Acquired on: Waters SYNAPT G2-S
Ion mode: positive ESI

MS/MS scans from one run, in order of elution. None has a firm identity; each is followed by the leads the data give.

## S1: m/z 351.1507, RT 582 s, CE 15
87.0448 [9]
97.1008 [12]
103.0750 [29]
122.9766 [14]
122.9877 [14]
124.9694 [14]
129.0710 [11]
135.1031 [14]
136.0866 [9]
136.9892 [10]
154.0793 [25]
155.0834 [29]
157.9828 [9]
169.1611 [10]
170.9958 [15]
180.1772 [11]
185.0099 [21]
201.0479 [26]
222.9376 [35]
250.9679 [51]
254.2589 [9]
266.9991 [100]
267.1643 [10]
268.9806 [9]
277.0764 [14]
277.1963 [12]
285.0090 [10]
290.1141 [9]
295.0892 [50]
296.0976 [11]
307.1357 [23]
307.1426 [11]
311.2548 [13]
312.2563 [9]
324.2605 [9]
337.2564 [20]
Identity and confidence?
Precursor loses C4H8 to 295.0892. No confident formula. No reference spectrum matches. The spectrum may be mixed.

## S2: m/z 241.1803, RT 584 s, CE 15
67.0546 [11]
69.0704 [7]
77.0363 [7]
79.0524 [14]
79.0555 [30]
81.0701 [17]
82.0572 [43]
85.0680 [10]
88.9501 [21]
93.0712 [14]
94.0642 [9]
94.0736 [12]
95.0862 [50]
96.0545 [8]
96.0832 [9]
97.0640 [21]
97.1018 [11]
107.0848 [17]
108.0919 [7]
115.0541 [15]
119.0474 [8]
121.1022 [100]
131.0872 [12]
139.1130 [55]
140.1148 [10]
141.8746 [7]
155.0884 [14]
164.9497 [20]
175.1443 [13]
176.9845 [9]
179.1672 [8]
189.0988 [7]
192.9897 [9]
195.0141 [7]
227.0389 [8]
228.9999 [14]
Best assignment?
Tentative composition C14H25O3+. The call may need more than this one scan.
Annotated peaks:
  139.1130 C9H15O+
  121.1022 C9H13+
  115.0541 C9H7+
  107.0848 C8H11+
  97.1018 C7H13+
  97.0640 C6H9O+
  95.0862 C7H11+
  93.0712 C7H9+
  81.0701 C6H9+
  79.0555 C6H7+
  69.0704 C5H9+
  67.0546 C5H7+

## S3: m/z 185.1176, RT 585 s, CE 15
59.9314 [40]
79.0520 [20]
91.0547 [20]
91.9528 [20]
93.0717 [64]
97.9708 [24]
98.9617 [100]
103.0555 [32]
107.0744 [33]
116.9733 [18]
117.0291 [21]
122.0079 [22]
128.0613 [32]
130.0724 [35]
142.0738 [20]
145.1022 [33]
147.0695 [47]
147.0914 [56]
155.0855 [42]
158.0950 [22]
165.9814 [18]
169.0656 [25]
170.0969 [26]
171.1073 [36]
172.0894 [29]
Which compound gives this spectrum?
No confident formula. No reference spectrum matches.

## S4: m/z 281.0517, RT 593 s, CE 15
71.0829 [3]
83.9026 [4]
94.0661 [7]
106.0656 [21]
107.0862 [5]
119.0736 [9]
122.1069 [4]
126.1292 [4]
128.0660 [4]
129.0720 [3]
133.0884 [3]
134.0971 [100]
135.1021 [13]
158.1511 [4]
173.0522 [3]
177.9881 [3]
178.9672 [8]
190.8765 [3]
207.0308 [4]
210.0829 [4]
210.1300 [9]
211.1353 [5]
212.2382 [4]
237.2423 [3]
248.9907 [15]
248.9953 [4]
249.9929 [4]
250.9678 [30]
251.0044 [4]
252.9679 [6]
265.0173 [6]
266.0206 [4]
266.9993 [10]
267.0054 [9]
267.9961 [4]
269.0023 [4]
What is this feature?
No confident formula. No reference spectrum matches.

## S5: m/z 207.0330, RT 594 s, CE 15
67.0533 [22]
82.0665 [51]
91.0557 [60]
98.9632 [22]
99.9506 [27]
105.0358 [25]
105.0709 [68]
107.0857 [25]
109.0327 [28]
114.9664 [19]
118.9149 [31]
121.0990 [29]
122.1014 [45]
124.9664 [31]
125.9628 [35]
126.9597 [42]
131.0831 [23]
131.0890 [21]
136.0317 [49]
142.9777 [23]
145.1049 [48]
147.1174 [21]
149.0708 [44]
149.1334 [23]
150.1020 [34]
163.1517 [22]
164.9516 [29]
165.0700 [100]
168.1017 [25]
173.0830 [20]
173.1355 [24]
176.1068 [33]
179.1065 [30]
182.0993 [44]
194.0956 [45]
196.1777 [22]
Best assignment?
No confident formula. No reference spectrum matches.

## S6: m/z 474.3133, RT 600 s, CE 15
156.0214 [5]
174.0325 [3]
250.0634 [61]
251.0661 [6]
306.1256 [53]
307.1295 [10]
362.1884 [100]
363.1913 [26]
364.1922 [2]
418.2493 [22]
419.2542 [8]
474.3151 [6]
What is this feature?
Tentative composition C28H45NO3P+. Class: Benzene and substituted derivatives.
Possible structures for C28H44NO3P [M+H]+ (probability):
  CC(C)(C)c1ccc(OP(N)(=O)Oc2ccc(C(C)(C)C)cc2C(C)(C)C)c(C(C)(C)C)c1 (in silico), p=0.18
  something else, p=0.82
Annotated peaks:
  474.3151 C28H45NO3P+ precursor
  418.2493 C24H37NO3P+ (C4H8 lost)
  362.1884 C20H29NO3P+
  306.1256 C16H21NO3P+
  250.0634 C12H13NO3P+

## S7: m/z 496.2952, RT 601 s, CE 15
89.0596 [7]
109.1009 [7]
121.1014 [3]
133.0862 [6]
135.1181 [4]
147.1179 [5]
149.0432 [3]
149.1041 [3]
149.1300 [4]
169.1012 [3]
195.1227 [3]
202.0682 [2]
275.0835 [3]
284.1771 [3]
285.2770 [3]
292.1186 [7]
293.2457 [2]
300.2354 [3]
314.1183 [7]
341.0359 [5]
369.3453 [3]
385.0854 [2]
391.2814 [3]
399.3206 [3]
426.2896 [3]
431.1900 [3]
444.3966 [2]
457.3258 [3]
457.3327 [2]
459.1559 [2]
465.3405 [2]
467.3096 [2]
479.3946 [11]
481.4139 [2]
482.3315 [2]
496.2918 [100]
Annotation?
Tentative composition C28H44NNaO3P+. Another ion of the same compound would help confirm this.

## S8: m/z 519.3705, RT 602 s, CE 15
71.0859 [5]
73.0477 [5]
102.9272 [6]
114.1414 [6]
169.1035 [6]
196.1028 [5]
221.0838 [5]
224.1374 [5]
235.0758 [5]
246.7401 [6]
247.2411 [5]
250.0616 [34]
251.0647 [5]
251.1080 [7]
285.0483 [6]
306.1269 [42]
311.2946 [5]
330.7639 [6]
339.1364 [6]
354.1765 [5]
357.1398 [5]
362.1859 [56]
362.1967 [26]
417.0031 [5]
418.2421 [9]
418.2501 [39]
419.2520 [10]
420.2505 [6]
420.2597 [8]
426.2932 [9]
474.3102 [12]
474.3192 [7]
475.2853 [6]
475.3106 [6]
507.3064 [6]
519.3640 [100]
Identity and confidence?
No confident formula. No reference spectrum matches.

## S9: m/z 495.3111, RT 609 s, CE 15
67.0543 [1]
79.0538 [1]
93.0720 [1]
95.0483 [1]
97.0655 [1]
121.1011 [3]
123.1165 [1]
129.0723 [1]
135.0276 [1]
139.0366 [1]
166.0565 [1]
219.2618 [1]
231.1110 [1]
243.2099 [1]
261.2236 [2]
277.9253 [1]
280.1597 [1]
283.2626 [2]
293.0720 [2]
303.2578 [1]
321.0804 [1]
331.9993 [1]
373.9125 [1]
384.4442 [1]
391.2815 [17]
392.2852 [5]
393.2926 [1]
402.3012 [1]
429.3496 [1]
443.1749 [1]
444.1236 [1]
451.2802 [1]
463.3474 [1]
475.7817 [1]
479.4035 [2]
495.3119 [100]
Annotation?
No confident formula. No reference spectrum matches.

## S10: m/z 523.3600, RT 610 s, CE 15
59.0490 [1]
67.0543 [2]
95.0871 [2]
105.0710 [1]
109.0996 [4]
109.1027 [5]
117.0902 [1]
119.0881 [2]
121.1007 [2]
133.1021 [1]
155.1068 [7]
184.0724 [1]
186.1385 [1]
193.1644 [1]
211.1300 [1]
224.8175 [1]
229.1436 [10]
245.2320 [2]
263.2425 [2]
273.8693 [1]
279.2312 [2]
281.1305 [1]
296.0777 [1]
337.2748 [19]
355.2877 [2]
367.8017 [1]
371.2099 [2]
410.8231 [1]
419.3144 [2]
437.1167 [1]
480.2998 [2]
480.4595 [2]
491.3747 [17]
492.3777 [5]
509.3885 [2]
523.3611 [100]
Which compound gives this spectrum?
No confident formula. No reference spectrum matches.

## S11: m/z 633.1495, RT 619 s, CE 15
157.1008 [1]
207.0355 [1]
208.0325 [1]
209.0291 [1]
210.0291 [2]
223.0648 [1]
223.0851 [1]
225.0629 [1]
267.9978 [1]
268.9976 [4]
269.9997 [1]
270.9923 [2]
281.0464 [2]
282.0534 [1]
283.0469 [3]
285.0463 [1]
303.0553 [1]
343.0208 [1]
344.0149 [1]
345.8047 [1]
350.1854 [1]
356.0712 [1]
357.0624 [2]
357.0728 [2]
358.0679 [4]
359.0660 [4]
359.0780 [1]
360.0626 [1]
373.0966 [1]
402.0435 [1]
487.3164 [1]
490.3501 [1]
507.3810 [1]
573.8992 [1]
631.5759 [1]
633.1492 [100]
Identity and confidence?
No confident formula. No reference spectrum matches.

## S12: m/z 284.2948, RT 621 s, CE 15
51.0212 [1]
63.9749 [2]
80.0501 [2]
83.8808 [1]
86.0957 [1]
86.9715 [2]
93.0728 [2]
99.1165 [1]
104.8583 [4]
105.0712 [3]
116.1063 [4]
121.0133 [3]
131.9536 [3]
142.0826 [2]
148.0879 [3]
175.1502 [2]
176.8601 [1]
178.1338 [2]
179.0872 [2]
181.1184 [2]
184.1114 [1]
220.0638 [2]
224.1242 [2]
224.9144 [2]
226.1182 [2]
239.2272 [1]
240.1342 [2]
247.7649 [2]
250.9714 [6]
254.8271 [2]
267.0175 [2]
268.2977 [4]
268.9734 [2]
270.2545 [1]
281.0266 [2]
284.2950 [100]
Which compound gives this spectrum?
Tentative composition C18H38NO+.

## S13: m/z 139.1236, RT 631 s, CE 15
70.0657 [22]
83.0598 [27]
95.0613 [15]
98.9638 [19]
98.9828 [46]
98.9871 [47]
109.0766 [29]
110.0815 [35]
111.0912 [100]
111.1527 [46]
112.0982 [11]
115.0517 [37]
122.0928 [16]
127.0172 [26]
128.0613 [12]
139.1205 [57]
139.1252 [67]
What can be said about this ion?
Tentative composition C8H15N2+. A better scan would help confirm this.

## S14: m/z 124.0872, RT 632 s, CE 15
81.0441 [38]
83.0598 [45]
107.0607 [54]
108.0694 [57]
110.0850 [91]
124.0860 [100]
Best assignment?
The ion is C6H10N3+.
Annotated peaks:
  124.0860 C6H10N3+ precursor
  108.0694 C6H8N2+•
  107.0607 C6H7N2+ (NH3 lost)
  83.0598 C4H7N2+ (C2H3N lost)
  81.0441 C4H5N2+ (C2H5N lost)

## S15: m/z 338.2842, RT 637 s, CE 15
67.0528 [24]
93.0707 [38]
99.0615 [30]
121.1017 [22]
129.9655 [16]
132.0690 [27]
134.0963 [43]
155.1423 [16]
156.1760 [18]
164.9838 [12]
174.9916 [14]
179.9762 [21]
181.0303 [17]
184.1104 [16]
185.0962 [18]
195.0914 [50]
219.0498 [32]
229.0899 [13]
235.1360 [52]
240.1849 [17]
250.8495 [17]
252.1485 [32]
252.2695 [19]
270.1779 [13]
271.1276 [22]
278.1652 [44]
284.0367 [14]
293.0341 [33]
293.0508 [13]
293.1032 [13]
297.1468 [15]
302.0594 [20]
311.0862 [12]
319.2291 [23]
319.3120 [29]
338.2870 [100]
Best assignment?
No confident formula. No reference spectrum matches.

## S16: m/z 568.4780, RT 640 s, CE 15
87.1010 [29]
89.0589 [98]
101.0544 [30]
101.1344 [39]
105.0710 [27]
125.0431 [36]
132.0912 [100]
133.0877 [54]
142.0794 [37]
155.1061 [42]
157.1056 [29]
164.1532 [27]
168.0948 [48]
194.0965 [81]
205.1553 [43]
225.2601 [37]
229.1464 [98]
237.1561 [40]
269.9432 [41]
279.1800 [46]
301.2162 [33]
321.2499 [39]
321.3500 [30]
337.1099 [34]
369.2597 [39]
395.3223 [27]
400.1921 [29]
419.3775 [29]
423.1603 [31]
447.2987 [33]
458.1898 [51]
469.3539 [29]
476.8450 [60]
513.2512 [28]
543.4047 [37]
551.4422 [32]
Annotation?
No confident formula. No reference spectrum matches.
